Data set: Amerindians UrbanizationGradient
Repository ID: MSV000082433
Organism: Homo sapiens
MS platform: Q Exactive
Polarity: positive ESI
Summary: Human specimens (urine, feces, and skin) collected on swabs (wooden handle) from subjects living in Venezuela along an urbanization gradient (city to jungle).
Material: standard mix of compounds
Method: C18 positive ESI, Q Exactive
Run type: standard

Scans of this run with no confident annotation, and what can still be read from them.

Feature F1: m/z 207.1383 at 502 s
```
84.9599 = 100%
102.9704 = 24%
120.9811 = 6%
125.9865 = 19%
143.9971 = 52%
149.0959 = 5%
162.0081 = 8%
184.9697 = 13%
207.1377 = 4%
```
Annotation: Best ion formula, uncertain: C13H19O2+. This scan alone may not settle the call. Much of the strong signal is not assigned to this ion.

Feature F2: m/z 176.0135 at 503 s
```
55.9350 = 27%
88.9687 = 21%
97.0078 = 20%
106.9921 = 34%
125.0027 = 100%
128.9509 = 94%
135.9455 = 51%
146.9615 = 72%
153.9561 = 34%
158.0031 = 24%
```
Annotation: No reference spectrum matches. Formula: undetermined. Losses from the precursor: H2O to 158.0031.

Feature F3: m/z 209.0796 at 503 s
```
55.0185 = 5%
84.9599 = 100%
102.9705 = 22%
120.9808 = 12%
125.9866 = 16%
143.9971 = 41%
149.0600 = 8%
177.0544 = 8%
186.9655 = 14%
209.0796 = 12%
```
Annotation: The ion is C11H13O4+. This scan alone may not settle the call. Much of the strong signal is not assigned to this ion.

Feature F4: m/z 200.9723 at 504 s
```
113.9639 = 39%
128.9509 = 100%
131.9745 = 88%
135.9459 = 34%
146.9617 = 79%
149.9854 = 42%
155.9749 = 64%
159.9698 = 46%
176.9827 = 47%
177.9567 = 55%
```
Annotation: Probably not a sample metabolite as such: iron adduct ion, FeC5H7NO4+. This scan alone may not settle the call.

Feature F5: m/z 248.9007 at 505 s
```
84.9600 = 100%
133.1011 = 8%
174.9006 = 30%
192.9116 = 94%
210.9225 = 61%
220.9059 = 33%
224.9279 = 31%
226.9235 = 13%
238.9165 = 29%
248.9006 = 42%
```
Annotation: Likely inorganic or metal-containing ion.

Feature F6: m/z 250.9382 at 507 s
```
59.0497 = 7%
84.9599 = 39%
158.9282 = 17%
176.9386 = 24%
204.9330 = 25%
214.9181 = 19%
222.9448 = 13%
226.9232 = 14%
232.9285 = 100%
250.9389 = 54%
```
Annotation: Likely inorganic or metal-containing ion.

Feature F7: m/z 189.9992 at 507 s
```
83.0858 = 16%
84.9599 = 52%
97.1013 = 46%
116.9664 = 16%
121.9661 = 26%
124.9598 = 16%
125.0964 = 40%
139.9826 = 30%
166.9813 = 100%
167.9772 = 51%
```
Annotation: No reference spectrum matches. Formula: undetermined.

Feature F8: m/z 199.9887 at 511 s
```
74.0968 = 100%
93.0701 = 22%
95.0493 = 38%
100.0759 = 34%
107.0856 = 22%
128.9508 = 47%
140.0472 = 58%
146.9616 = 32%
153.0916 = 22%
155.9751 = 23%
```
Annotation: Probably not a sample metabolite as such: iron adduct ion, FeC5H8N2O3+. This scan alone may not settle the call.
